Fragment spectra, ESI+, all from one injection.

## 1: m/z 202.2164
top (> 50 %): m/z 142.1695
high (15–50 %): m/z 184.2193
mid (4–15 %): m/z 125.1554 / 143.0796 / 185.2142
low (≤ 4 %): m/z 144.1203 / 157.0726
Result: Ion formula probably C12H28NO+. Much of the strong signal is not assigned to this ion. RT = 44.6 min

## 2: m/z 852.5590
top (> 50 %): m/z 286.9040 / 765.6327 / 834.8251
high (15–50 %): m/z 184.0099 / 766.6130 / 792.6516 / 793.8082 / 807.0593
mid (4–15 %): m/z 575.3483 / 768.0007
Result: Ion formula probably C43H83NO13P+. This ion alone may not settle the call. Much of the strong signal is not assigned to this ion. RT = 44.4 min

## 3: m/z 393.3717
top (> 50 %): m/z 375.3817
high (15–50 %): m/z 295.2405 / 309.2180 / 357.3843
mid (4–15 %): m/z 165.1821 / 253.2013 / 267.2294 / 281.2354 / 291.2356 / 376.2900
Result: Ion formula probably C26H49O2+. This scan alone may not settle the call. Much of the strong signal is not assigned to this ion. RT = 45.6 min

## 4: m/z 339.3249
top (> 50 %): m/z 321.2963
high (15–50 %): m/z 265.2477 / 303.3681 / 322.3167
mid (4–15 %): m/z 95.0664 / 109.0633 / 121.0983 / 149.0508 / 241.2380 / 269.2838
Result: Ion formula probably C22H43O2+. This scan alone may not settle the call. Much of the strong signal is not assigned to this ion. RT = 46.0 min

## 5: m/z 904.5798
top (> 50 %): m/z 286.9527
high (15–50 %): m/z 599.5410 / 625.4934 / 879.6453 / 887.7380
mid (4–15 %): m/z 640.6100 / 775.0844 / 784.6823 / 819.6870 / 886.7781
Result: Ion formula probably C47H85NO13P+. The selected precursor is its M+2 isotope peak. RT = 45.3 min

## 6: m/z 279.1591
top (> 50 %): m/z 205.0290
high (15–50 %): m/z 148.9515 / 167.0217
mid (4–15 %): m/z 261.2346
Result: Ion formula probably C16H23O4+. This scan alone may not settle the call. Much of the strong signal is not assigned to this ion. RT = 47.6 min

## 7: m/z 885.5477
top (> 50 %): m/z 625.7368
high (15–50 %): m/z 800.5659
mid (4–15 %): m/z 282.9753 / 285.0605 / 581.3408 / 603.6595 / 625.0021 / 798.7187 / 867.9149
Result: Composition C47H82O13P+; not identified further. This ion alone may not settle the call. Much of the strong signal is not assigned to this ion. RT = 46.3 min

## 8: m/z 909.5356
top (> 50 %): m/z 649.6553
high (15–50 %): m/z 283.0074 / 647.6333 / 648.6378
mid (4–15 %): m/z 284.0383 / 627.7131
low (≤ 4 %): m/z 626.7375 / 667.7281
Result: Ion formula probably C47H81NaO13P+. The selected precursor is its M+2 isotope peak. RT = 45.6 min

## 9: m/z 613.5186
top (> 50 %): m/z 327.2896 [C20H39O3+]
high (15–50 %): m/z 95.0852 [C7H11+] / 105.0697 [C8H9+] / 109.1011 [C8H13+] / 119.0854 [C9H11+] / 203.1798 [C15H23+] / 613.5207 [C40H69O4+ (precursor)]
mid (4–15 %): m/z 91.0539 [C7H7+] / 93.0695 [C7H9+] / 133.1012 [C10H13+]
Result: Ion formula probably C40H69O4+. RT = 47.6 min

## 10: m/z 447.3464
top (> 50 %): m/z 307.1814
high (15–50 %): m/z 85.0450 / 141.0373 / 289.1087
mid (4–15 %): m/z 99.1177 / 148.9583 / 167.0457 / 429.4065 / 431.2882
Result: Ion formula probably C28H47O4+. This scan alone may not settle the call. Much of the strong signal is not assigned to this ion. RT = 44.8 min

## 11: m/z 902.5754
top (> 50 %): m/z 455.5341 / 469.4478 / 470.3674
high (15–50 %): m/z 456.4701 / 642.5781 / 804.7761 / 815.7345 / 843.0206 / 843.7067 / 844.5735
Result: Ion formula probably C47H85NO13P+. This ion alone may not settle the call. RT = 46.1 min

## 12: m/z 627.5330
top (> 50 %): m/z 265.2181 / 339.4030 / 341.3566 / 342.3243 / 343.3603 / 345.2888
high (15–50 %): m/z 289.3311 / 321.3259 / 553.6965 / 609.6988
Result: Ion formula probably C41H71O4+. This scan alone may not settle the call. Much of the strong signal is not assigned to this ion. RT = 47.3 min

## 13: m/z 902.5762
top (> 50 %): m/z 286.9954 [C10H8O8P+]
mid (4–15 %): m/z 309.1350 / 625.5650 / 639.7014 / 661.6788 / 817.6058 / 885.2990
low (≤ 4 %): m/z 647.3177 / 782.6536 / 886.2868
Result: Ion formula probably C47H85NO13P+. This ion alone may not settle the call. RT = 45.0 min

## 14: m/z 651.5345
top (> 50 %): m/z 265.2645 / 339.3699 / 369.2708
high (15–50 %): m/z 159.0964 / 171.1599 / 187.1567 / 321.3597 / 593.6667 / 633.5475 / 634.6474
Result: Composition C43H71O4+; not identified further. This scan alone may not settle the call. Much of the strong signal is not assigned to this ion. RT = 46.1 min

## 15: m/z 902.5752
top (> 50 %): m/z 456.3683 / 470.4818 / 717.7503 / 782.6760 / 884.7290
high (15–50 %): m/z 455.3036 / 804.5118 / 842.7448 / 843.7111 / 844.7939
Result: Ion formula probably C47H85NO13P+. This ion alone may not settle the call. RT = 47.3 min

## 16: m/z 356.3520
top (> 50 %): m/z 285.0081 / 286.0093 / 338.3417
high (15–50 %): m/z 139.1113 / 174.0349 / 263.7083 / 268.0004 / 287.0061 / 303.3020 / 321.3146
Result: Composition C22H46NO2+; not identified further. RT = 45.9 min

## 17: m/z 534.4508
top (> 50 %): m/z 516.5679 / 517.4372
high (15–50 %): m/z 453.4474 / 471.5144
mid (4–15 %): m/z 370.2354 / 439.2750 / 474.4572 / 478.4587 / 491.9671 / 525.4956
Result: Ion formula probably C33H60NO4+. Much of the strong signal is not assigned to this ion. RT = 45.5 min

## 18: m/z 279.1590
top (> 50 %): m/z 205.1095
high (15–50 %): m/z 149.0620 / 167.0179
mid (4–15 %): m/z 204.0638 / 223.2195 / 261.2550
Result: Composition C16H23O4+; not identified further. This scan alone may not settle the call. Much of the strong signal is not assigned to this ion. RT = 46.4 min

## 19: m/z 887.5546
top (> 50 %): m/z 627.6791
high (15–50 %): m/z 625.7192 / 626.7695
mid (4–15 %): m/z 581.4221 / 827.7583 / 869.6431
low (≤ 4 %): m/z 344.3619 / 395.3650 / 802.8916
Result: Ion formula probably C47H82O13P+. The selected precursor is its M+2 isotope peak. RT = 45.5 min

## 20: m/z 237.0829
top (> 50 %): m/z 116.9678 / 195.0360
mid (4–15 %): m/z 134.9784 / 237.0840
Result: Reads as calcium adduct ion (CaC8H21O3S+). RT = 46.3 min

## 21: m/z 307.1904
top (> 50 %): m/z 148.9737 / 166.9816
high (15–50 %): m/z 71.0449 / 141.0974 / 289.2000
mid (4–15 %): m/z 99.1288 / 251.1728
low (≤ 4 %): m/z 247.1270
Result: Composition C18H27O4+; not identified further. This scan alone may not settle the call. Much of the strong signal is not assigned to this ion. RT = 45.8 min

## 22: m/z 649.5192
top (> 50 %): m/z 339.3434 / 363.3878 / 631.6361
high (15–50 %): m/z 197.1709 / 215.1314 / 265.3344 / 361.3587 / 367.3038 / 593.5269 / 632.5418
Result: No formula scored well. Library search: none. RT = 44.5 min

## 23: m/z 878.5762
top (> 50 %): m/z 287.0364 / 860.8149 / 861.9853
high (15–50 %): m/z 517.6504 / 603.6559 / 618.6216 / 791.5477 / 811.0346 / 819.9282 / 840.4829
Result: Ion formula probably C45H85NO13P+. This ion alone may not settle the call. RT = 45.8 min

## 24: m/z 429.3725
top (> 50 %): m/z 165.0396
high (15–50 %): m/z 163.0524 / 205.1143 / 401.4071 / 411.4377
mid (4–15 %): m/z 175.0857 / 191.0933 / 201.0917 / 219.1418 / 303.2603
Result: Composition C29H49O2+; not identified further. This scan alone may not settle the call. Much of the strong signal is not assigned to this ion. RT = 47.3 min

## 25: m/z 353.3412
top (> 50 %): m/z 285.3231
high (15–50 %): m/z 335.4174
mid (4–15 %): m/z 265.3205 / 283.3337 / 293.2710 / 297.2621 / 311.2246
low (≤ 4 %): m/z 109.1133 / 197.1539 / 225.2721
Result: Composition C23H45O2+; not identified further. This scan alone may not settle the call. Much of the strong signal is not assigned to this ion. RT = 44.7 min

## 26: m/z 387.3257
top (> 50 %): m/z 267.2689 [C18H35O+]
high (15–50 %): m/z 105.0285
mid (4–15 %): m/z 95.0555 / 97.0506 / 109.0444 / 111.0377 / 123.0671 / 137.0845 / 249.2419 / 369.3630
Result: [M+H]+ of C26H42O2; a weak lead is 1-Phenyl-1,3-eicosanedione, CCCCCCCCCCCCCCCCCC(=O)CC(=O)c1ccccc1 or something close to it. RT = 45.0 min.
Possible structures for C26H42O2 [M+H]+ (probability): 0.66 1-Phenyl-1,3-eicosanedione, CCCCCCCCCCCCCCCCCC(=O)CC(=O)c1ccccc1; 0.34 none of these

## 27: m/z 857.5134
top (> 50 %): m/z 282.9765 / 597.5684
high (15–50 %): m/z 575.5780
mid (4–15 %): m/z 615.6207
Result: Tentatively the lipid PI 34:2 (C43H79O13P, [M+Na]+). This scan alone may not settle the call. RT = 44.5 min

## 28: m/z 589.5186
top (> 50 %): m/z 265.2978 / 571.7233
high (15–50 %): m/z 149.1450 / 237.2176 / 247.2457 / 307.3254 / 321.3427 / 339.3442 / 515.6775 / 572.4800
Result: Composition C38H69O4+; not identified further. This scan alone may not settle the call. RT = 47.1 min

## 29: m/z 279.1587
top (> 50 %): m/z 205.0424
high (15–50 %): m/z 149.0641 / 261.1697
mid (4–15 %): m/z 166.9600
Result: Composition C16H23O4+; not identified further. This scan alone may not settle the call. Much of the strong signal is not assigned to this ion. RT = 45.3 min

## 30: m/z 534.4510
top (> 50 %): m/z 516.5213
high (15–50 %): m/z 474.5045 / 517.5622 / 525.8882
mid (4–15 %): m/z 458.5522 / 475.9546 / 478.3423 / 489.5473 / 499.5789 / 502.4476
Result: Ion formula probably C33H60NO4+. This scan alone may not settle the call. Much of the strong signal is not assigned to this ion. RT = 47.7 min

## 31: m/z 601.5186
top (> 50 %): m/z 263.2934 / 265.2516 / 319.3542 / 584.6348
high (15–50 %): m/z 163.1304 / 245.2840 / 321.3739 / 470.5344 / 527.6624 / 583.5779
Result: Ion formula probably C39H69O4+. RT = 45.9 min

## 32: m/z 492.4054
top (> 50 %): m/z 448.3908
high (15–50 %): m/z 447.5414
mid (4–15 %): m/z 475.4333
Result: Tentative formulas, best first: C30H54NO4+ (39% of fragment height). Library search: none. RT = 45.5 min

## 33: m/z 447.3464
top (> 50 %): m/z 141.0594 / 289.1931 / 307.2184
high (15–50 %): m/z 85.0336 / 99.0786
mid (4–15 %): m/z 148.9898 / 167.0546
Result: Ion formula probably C28H47O4+. This scan alone may not settle the call. Much of the strong signal is not assigned to this ion. RT = 45.8 min

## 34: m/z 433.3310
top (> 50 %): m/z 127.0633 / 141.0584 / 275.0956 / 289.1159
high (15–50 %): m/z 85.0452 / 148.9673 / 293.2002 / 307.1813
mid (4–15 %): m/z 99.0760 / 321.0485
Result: Ion formula probably C27H45O4+. This scan alone may not settle the call. Much of the strong signal is not assigned to this ion. RT = 44.4 min

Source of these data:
Sample origin: Homo sapiens
MS platform: LTQ Orbitrap Velos
Method: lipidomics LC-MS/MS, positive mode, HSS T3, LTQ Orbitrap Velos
Treatment: icMERS-CoV infection
Material: primary lung fibroblasts
Time: 36 h
Dataset: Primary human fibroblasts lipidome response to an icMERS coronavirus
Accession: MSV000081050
